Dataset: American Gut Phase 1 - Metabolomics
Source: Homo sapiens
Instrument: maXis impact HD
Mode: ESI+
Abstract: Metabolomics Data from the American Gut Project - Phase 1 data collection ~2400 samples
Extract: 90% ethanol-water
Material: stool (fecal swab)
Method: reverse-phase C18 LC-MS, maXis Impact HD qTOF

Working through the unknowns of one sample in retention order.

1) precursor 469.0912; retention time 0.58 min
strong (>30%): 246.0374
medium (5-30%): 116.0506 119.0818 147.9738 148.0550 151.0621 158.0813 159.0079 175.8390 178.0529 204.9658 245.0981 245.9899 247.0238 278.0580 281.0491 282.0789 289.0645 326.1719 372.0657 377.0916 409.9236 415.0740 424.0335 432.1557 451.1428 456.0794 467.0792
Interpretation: Fragments with one fitting formula: 158.0813 C7H12NO3+, 151.0621 C6H7N4O+, 119.0818 C4H11N2O2+.

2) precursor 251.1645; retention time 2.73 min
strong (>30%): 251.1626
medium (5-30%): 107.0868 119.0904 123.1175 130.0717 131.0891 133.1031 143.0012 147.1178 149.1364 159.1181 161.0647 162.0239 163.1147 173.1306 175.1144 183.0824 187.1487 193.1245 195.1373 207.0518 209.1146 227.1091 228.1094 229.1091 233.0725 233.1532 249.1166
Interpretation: Mass differences fit H2O to 233.1532, CH2O2 + H2O to 187.1487. Fragments with one fitting formula: 123.1175 C9H15+.

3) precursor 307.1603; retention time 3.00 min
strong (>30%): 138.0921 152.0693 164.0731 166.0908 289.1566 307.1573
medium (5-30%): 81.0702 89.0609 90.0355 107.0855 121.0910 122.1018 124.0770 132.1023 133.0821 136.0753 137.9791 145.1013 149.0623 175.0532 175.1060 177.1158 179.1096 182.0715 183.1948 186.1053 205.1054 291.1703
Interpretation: Fragments with one fitting formula: 138.0921 C8H12NO+, 132.1023 C6H14NO2+, 107.0855 C8H11+, 81.0702 C6H9+.

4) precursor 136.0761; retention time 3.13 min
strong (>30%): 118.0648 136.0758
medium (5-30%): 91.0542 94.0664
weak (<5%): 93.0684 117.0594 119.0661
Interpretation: Mass differences fit H2O to 118.0648, C2H2O to 94.0664, CH3NO to 91.0542. Ranked ion formulas (unconfirmed): C8H10NO+ (score 0.90, explains 49%). The first would be C8H9NO as [M+H]+. Under C8H10NO+: fragments: 118.0648 C8H8N+, 91.0542 C7H7+. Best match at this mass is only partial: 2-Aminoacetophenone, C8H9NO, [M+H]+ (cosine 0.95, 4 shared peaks).
